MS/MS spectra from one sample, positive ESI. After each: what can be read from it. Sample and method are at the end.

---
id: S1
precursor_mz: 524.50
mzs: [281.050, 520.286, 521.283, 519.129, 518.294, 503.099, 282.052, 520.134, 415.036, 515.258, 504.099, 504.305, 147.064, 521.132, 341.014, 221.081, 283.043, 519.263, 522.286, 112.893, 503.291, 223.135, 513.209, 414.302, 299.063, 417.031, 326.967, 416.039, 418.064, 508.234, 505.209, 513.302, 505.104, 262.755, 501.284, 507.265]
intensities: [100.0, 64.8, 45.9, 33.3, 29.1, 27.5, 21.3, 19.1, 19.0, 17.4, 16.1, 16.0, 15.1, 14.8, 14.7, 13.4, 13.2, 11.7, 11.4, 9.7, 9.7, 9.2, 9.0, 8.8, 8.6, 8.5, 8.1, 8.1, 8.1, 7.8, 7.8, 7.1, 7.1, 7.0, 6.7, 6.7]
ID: Reads as siloxane background ion. This scan alone may not settle the call. Confidence 0.93. Eluted at 831 s.

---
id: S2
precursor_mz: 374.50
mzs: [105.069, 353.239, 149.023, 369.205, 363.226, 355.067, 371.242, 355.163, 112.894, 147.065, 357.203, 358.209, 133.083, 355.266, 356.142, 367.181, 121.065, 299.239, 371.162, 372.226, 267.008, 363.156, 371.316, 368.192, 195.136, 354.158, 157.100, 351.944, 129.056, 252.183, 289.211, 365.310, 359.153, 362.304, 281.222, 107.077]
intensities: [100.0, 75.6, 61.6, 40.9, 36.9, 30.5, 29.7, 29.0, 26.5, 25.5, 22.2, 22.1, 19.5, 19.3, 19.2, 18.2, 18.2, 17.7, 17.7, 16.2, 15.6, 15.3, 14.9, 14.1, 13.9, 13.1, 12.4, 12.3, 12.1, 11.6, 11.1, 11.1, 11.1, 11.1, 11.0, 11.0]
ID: Reads as siloxane background ion. This scan alone may not settle the call. Confidence 0.93. Eluted at 832 s.

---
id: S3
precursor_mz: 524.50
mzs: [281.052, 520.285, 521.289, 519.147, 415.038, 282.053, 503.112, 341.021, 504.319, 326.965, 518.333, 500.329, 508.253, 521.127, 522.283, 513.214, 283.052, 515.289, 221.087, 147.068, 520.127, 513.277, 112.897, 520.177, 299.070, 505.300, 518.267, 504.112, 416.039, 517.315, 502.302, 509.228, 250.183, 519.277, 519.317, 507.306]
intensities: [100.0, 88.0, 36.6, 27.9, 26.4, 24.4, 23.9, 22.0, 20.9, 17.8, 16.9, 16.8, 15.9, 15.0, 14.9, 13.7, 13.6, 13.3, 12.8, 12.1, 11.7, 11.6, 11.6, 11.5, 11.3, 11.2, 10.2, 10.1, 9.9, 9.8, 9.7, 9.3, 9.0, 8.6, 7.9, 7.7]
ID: Reads as siloxane background ion. This scan alone may not settle the call. Confidence 0.93. Eluted at 832 s.

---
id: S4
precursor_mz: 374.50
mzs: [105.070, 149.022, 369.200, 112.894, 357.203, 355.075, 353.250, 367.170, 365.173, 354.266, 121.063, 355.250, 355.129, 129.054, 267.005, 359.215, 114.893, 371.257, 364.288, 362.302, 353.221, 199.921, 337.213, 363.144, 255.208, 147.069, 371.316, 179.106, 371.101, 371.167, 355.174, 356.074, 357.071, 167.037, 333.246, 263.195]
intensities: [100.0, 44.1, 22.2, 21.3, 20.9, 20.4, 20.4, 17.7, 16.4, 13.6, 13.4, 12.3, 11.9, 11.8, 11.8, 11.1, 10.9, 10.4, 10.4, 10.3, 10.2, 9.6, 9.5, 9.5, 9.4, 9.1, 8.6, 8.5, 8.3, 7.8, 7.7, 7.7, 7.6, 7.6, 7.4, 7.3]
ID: Reads as siloxane background ion. This scan alone may not settle the call. Confidence 0.93. Eluted at 832 s.

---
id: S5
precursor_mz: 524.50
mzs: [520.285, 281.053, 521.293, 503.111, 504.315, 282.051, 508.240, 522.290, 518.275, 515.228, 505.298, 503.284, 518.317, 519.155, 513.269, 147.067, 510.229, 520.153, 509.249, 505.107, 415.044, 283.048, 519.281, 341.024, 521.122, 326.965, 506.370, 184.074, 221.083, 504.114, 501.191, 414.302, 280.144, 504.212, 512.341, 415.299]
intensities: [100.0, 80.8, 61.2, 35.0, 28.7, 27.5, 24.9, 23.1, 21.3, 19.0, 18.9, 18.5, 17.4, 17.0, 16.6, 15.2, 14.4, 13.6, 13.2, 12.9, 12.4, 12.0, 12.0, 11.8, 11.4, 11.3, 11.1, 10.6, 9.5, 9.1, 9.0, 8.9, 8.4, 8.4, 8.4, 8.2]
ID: Reads as siloxane background ion. This scan alone may not settle the call. Confidence 0.93. Eluted at 832 s.

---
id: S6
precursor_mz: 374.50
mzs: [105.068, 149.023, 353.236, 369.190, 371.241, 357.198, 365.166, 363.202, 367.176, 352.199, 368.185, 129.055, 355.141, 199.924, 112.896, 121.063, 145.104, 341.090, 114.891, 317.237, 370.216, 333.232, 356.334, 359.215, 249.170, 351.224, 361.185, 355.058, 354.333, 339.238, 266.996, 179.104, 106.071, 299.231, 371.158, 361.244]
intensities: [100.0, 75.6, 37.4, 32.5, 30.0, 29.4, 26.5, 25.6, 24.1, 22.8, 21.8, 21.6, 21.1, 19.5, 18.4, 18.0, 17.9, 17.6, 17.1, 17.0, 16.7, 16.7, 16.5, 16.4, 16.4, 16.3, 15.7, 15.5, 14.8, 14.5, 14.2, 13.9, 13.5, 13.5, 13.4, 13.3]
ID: Reads as siloxane background ion. This scan alone may not settle the call. Confidence 0.93. Eluted at 833 s.

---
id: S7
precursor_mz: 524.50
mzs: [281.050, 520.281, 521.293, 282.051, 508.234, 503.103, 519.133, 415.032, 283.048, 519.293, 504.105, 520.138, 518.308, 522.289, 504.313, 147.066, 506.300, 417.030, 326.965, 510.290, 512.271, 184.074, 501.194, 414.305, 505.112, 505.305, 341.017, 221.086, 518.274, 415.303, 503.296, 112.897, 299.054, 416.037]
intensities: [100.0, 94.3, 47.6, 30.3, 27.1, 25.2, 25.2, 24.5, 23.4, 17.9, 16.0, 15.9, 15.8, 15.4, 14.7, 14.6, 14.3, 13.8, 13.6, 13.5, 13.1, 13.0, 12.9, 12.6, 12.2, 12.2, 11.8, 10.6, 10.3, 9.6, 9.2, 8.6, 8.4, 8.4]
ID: Reads as siloxane background ion. This scan alone may not settle the call. Confidence 0.93. Eluted at 833 s.

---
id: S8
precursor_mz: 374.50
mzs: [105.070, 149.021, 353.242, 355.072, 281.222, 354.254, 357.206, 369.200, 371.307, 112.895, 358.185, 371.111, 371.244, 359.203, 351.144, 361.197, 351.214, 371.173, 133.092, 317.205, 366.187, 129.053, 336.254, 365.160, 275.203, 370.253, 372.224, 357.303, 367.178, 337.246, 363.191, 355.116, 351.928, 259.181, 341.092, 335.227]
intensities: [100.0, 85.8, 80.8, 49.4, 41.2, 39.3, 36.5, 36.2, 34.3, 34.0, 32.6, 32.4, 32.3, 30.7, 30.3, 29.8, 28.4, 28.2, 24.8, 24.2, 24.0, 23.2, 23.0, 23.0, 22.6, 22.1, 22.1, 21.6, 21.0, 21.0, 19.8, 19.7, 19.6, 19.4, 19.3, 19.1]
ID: Reads as siloxane background ion. This scan alone may not settle the call. Confidence 0.93. Eluted at 834 s.

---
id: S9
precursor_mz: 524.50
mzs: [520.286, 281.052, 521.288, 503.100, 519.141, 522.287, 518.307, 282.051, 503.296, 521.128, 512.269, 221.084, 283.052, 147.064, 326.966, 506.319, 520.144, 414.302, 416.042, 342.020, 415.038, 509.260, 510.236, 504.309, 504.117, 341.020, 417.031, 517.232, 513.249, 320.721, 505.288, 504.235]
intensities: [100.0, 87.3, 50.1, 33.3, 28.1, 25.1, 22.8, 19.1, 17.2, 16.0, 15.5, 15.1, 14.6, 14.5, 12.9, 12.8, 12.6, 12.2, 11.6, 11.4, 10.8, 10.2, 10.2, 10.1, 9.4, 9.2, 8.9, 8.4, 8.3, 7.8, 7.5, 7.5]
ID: Reads as siloxane background ion. This scan alone may not settle the call. Confidence 0.93. Eluted at 834 s.

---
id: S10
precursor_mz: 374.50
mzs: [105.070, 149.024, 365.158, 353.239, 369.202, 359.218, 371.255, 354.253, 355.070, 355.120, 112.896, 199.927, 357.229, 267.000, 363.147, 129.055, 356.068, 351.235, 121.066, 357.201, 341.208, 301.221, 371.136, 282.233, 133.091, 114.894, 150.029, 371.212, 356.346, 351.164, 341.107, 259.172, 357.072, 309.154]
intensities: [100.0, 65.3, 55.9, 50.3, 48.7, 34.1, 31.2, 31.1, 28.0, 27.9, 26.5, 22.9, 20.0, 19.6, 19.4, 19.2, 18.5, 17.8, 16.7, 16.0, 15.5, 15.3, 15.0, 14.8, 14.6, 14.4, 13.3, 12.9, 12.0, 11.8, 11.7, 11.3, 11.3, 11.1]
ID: Reads as siloxane background ion. This scan alone may not settle the call. Confidence 0.93. Eluted at 834 s.

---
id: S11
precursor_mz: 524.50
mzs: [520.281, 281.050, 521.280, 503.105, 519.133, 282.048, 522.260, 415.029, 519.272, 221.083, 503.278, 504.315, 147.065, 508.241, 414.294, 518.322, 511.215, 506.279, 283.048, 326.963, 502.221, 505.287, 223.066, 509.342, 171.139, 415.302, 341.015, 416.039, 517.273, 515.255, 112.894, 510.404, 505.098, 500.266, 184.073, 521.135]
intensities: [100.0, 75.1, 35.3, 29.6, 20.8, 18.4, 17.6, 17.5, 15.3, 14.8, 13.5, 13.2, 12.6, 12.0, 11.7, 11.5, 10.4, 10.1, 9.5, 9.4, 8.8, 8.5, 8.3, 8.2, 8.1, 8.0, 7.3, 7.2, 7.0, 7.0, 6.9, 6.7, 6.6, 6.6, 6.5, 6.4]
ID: Reads as siloxane background ion. This scan alone may not settle the call. Confidence 0.93. Eluted at 835 s.

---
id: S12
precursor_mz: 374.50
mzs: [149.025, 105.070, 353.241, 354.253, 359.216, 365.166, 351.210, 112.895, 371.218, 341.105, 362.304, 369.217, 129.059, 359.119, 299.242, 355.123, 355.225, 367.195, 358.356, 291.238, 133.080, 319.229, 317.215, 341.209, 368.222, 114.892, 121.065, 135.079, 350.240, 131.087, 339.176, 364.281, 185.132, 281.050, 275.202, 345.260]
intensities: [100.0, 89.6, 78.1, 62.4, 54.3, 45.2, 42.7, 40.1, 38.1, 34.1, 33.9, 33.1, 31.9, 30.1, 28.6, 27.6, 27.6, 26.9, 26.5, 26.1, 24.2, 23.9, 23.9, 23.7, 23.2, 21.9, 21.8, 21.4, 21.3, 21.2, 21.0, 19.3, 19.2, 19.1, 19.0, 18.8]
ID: Reads as siloxane background ion. This scan alone may not settle the call. Confidence 0.93. Eluted at 835 s.

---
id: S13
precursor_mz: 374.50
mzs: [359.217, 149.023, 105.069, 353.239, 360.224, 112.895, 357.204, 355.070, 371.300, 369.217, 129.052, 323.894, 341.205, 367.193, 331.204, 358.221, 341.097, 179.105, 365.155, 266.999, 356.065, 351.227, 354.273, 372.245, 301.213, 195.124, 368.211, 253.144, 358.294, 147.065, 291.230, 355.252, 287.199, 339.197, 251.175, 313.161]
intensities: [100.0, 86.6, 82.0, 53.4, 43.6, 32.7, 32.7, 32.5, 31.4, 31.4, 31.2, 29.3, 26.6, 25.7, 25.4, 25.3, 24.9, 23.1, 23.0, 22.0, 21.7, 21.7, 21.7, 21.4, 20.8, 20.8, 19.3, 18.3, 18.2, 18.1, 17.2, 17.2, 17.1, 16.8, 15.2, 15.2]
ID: Reads as siloxane background ion. This scan alone may not settle the call. Confidence 0.93. Eluted at 836 s.

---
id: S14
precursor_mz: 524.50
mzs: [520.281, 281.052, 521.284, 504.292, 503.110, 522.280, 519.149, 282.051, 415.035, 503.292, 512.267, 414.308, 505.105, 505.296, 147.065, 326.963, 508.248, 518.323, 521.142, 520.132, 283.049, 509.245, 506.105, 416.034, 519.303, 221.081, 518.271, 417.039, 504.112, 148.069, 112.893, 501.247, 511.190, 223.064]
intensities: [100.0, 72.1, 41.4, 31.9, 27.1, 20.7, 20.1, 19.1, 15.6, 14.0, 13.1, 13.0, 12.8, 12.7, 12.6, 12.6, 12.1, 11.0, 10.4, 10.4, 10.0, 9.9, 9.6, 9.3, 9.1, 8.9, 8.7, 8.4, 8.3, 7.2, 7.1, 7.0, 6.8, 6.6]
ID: Reads as siloxane background ion. This scan alone may not settle the call. Confidence 0.93. Eluted at 836 s.

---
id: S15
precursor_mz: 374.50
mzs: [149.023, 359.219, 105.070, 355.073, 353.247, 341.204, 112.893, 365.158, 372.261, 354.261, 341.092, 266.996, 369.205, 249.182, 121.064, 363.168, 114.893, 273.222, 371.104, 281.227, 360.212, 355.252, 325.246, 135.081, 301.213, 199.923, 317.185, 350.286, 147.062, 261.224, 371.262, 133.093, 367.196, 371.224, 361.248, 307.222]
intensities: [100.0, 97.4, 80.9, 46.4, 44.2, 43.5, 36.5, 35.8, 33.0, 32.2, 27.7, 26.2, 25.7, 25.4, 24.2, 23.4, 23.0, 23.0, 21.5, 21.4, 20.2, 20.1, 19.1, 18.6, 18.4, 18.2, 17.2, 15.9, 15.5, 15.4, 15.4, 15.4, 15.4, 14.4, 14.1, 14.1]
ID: Reads as siloxane background ion. This scan alone may not settle the call. Confidence 0.93. Eluted at 837 s.

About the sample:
Species: Homo sapiens
Acquired on: TripleTOF 5600+
Clinical group: NASH without carcinoma
Method: SWATH positive mode
Material: serum
Dataset: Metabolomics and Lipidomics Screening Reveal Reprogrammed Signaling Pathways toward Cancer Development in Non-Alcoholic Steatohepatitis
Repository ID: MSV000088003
